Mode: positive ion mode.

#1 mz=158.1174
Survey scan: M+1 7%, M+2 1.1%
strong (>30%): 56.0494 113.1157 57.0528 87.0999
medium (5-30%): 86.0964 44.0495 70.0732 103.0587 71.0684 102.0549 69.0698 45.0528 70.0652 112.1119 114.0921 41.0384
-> Likely formula C8H15NO2 ([M+H]+, ion C8H16NO2+). Much of the strong signal is not assigned to this ion. tR 94 s. Collision energy 50.

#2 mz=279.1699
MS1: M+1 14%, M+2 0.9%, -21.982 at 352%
strong (>30%): 120.0806 [C8H10N+] 86.0963 [C5H12N+]
medium (5-30%): 103.0541 [C8H7+]
weak (<5%): 93.0695 166.0859 132.1015 70.0650
-> Tentatively H-Phe-Leu-OH, CC(C)CC(NC(=O)C(N)Cc1ccccc1)C(=O)O or a related isomer (C15H22N2O3, [M+H]+). Likely class: Carboxylic acids and derivatives. tR 94 s. Collision energy 50.

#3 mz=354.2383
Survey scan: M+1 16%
strong (>30%): 70.0650 [C4H8N+] 96.0807 [C6H10N+] 98.0963 [C6H12N+] 97.0842 86.0962 [C5H12N+]
medium (5-30%): 99.0998 71.0683 196.1521 195.1493 [C11H19N2O+] 168.1577 69.0699 [C5H9+] 258.1888 210.0767 [C10H12NO4+] 112.1120 [C7H14N+] 167.1543 [C10H19N2+] 210.1692 87.0997 166.0862 [C9H12NO2+] 162.1039 97.0285 [C5H5O2+] 84.0810 [C5H10N+] 113.1154
-> Likely formula C18H31N3O4 ([M+H]+, ion C18H32N3O4+). tR 95 s. Collision energy 50.

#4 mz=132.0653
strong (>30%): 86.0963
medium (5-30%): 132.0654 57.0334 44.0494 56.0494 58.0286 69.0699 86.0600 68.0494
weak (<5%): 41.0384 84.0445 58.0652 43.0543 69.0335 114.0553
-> Composition C5H10NO3+; not identified further. Much of the strong signal is not assigned to this ion. The spectrum may be mixed. tR 96 s. Collision energy 50.

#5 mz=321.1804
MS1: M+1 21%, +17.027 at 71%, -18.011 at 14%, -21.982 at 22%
strong (>30%): 144.0810 [C10H10N+] 105.0698 [C8H9+] 188.1440 [C13H18N+] 86.0965 [C5H12N+] 208.0963 [C11H14NO3+] 162.0896 56.0494 [C3H6N+]
medium (5-30%): 120.0808 [C8H10N+] 174.1124 [C8H16NO3+] 80.0502 [C5H6N+] 112.1120 [C7H14N+] 129.0698 [C10H9+]
-> Best ion formula, uncertain: C17H25N2O4+. Likely class: Carboxylic acids and derivatives. tR 96 s. Collision energy 50.

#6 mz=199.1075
strong (>30%): 86.0963 [C5H12N+] 72.0807 [C4H10N+] 70.0650 [C4H8N+]
medium (5-30%): 153.1385 153.1027 [C8H13N2O+ loss of CH2O2] 125.0710 [C6H9N2O+ loss of C3H6O2] 181.0974 [C9H13N2O2+ loss of H2O] 69.0700 [C5H9+] 199.1082 [precursor] 121.0763 [C7H9N2+ loss of C2H6O3] 55.0542 [C4H7+] 97.0761 [C5H9N2+] 135.0917 [C8H11N2+ loss of CH2O2 + H2O] 163.0867 [C9H11N2O+ loss of 2 H2O] 85.0759 [C4H9N2+]
weak (<5%): 84.0443 [C4H6NO+] 109.0758 56.0495 82.0651 151.0866 74.0599 118.0657
-> Likely formula C9H14N2O3 ([M+H]+, ion C9H15N2O3+). The spectrum may be mixed. tR 96 s. Collision energy 50.

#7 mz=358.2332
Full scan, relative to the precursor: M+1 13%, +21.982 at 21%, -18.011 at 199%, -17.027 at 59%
strong (>30%): 86.0962 [C5H12N+] 165.1020 [C9H13N2O+] 213.1597 [C11H21N2O2+] 112.1117 [C7H14N+] 100.0756 [C5H10NO+] 72.0809 [C4H10N+] 70.0651 [C4H8N+]
medium (5-30%): 169.1334 [C9H17N2O+] 69.0699 [C5H9+] 84.0444 [C4H6NO+] 137.1068 [C8H13N2+] 82.0649 [C5H8N+] 56.0495 [C3H6N+] 193.0955 126.1281 [C8H16N+] 326.9027 155.1183 [C8H15N2O+]
-> Likely formula C17H31N3O5 ([M+H]+, ion C17H32N3O5+). tR 96 s. Collision energy 50.

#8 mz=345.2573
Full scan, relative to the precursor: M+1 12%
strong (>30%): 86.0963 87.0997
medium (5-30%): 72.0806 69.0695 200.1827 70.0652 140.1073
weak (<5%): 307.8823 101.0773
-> Tentatively Leu-Ile-Val, CCC(C)C(NC(=O)C(N)CC(C)C)C(=O)NC(C(=O)O)C(C)C or a related isomer (C17H33N3O4, [M+H]+). What was isolated is the M+1 isotope of that ion. tR 97 s. Collision energy 50.

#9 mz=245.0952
strong (>30%): 86.0963 [C5H12N+]
medium (5-30%): 69.0698 [C5H9+]
weak (<5%): 181.0968 132.1021 70.0652 125.0709
-> Likely formula C10H16N2O3S ([M+H]+, ion C10H17N2O3S+). Likely class: Carboxylic acids and derivatives. The spectrum may be mixed. tR 97 s. Collision energy 50.
Possible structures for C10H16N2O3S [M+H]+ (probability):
  Cyclo(L-Pro-OMet), C[S+]([O-])CCC1NC(=O)C2CCCN2C1=O: 0.15
  none of these: 0.85

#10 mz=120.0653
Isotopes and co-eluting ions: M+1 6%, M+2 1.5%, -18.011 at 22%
strong (>30%): 103.0541 74.0599 [C3H8NO+ loss of CH2O2] 56.0494 [C3H6N+ loss of CH2O2 + H2O]
medium (5-30%): 93.0697 102.0549 [C4H8NO2+ loss of H2O] 91.0542
weak (<5%): 77.0384 84.0443 105.0445 57.0334 42.0337 118.0656 102.0475 47.9625
-> Composition C4H10NO3+; not identified further. Likely class: Carboxylic acids and derivatives. tR 97 s. Collision energy 50.

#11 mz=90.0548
strong (>30%): 44.0494 [C2H6N+ loss of CH2O2]
weak (<5%): 90.0550 [precursor] 72.0808 55.9215
-> [M+H]+ of C3H7NO2; best candidate, uncertain: Alanine, CC(N)C(=O)O. Likely class: Carboxylic acids and derivatives. tR 97 s. Collision energy 50.
Possible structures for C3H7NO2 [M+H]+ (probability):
  Alanine, CC(N)C(=O)O: 0.51
  Sarcosine, CNCC(=O)O: 0.13
  none of these: 0.36

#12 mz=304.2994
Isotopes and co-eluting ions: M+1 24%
strong (>30%): 91.0541 [C7H7+] 58.0650 [C3H8N+] 92.0573
medium (5-30%): 112.1121 [C7H14N+] 146.0961 56.0493 [C3H6N+] 213.2399 212.2373 [C14H30N+ loss of C7H8] 112.0757 70.0652 [C4H8N+] 192.1011 120.0811 [C8H10N+] 124.1120 [C8H14N+] 146.0832 69.0698 [C5H9+] 59.0683 128.1073 158.1171 130.0656 81.0681 84.0806 [C5H10N+] 112.1036
-> Composition C21H38N+; not identified further. Likely class: Benzene and substituted derivatives. A better scan would help confirm this. tR 97 s. Collision energy 50.

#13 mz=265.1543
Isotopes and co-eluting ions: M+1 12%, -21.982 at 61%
strong (>30%): 120.0806 [C8H10N+]
medium (5-30%): 72.0807 [C4H10N+] 103.0543 [C8H7+]
weak (<5%): 93.0703 60.0726 101.0257
-> Likely Phenylalanylvaline, CC(C)C(NC(=O)C(N)Cc1ccccc1)C(=O)O or a close isomer (C14H20N2O3, [M+H]+). Likely class: Carboxylic acids and derivatives. tR 97 s. Collision energy 50.
Possible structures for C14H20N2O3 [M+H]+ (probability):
  Phenylalanylvaline, CC(C)C(NC(=O)C(N)Cc1ccccc1)C(=O)O: 0.79
  none of these: 0.21

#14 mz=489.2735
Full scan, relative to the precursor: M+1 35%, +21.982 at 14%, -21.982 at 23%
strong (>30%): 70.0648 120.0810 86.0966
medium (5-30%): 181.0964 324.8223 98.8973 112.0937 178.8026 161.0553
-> Small ions: 120.0810 C8H10N+, 86.0966 C5H12N+, 70.0648 C4H8N+. Often a marker: 120.0810 (phenylalanine immonium), 86.0966 (leucine or isoleucine immonium), 70.0648 (proline immonium); isomers are possible. Tentative formulas, best first: C30H37N2O4+ 0.10. tR 98 s. Collision energy 50.

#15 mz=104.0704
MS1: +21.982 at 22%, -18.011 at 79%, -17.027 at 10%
strong (>30%): 56.0494 [C3H6N+ loss of CH4O2] 61.0106
medium (5-30%): 58.0650 [C3H8N+ loss of CH2O2] 104.0710 [precursor] 57.0334 [C3H5O+ loss of CH5NO] 87.0439 [C4H7O2+ loss of NH3] 45.0333 [C2H5O+ loss of C2H5NO]
weak (<5%): 56.9392
-> Likely formula C4H9NO2 ([M+H]+, ion C4H10NO2+). tR 98 s. Collision energy 50.
Possible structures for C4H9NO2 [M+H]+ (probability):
  (3-aminooxetan-3-yl)methanol, NC1(CO)COC1: 0.11
  none of these: 0.89

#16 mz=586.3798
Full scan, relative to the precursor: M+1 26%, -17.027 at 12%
strong (>30%): 86.0963 [C5H12N+]
medium (5-30%): 70.0648 [C4H8N+] 72.0807 [C4H10N+] 570.0063 341.0598 182.9434 301.7960 62.9244
-> Best ion formula, uncertain: C28H52N5O8+. tR 98 s. Collision energy 50.

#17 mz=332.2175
strong (>30%): 91.0541 [C7H7+] 58.0650 [C3H8N+]
medium (5-30%): 240.2684
weak (<5%): 86.0963 [C5H12N+] 187.1446 57.0698
-> Likely formula C15H29N3O5 ([M+H]+, ion C15H30N3O5+). A better scan would help confirm this. The spectrum may be mixed. tR 98 s. Collision energy 50.
Possible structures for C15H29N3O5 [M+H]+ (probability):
  Ile-Thr-Val, CCC(C)C(N)C(=O)NC(C(=O)NC(C(=O)O)C(C)C)C(C)O: 0.45
  Leu-Thr-Val, CC(C)CC(N)C(=O)NC(C(=O)NC(C(=O)O)C(C)C)C(C)O: 0.07
  none of these: 0.48

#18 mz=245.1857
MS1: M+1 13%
strong (>30%): 86.0963 [C5H12N+]
medium (5-30%): 69.0698 [C5H9+]
weak (<5%): 181.0968 132.1017 70.0651 125.0711
-> Tentatively H-Leu-Ile-OH, CCC(C)C(NC(=O)C(N)CC(C)C)C(=O)O or a related isomer (C12H24N2O3, [M+H]+). Likely class: Carboxylic acids and derivatives. tR 98 s. Collision energy 50.

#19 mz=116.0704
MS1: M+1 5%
strong (>30%): 70.0650 [C4H8N+ loss of CH2O2]
medium (5-30%): 116.0705 [precursor]
-> Likely formula C5H9NO2 ([M+H]+, ion C5H10NO2+). Likely class: Carboxylic acids and derivatives. A better scan would help confirm this. tR 98 s. Collision energy 50.
Possible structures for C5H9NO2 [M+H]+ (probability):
  Proline, O=C(O)C1CCCN1: 0.33
  none of these: 0.67

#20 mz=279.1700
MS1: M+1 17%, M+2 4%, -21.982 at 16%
strong (>30%): 120.0807 [C8H10N+] 86.0963 [C5H12N+]
medium (5-30%): 103.0541 [C8H7+]
weak (<5%): 166.0475 93.0700 166.0859 70.0650 132.1019 91.0541
-> Tentatively H-Phe-Leu-OH, CC(C)CC(NC(=O)C(N)Cc1ccccc1)C(=O)O or a related isomer (C15H22N2O3, [M+H]+). Likely class: Carboxylic acids and derivatives. tR 99 s. Collision energy 50.

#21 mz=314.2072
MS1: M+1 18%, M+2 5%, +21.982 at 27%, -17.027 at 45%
strong (>30%): 70.0650 [C4H8N+]
medium (5-30%): 169.1335 [C9H17N2O+] 72.0806 [C4H10N+]
weak (<5%): 98.0964 [C6H12N+] 86.0964 112.1122 55.0542 155.1185 197.1289 84.0806 56.0494 69.0697 217.1551 120.0808 84.0443 108.0180 163.0859
-> Tentatively Pro-Val-Val, CC(C)C(NC(=O)C(NC(=O)C1CCCN1)C(C)C)C(=O)O or a related isomer (C15H27N3O4, [M+H]+). tR 99 s. Collision energy 50.
Possible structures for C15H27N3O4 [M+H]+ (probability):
  Pro-Val-Val, CC(C)C(NC(=O)C(NC(=O)C1CCCN1)C(C)C)C(=O)O: 0.66
  none of these: 0.34

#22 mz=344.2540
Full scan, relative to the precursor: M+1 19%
strong (>30%): 86.0963 [C5H12N+]
medium (5-30%): 72.0806 [C4H10N+] 199.1441 [C10H19N2O2+] 98.0962 [C6H12N+] 185.1279 [C9H17N2O2+] 155.1180 [C8H15N2O+] 70.0650 [C4H8N+] 69.0697 [C5H9+] 112.1118 [C7H14N+] 58.0649 [C3H8N+] 86.0599 [C4H8NO+] 199.1801 [C11H23N2O+]
weak (<5%): 55.0541 100.0756 84.0444 56.0495 82.0652 185.1642 167.0638 71.0683 84.0808 110.0963
-> Tentatively Leu-Ile-Val, CCC(C)C(NC(=O)C(N)CC(C)C)C(=O)NC(C(=O)O)C(C)C or a related isomer (C17H33N3O4, [M+H]+). tR 100 s. Collision energy 50.

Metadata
Sample origin: Escherichia coli
Acquired on: Thermo Orbitrap Exploris 240
Strain: clinical isolate
Dose: 4x MIC
Time: 0 h
Material: culture supernatant
Dataset: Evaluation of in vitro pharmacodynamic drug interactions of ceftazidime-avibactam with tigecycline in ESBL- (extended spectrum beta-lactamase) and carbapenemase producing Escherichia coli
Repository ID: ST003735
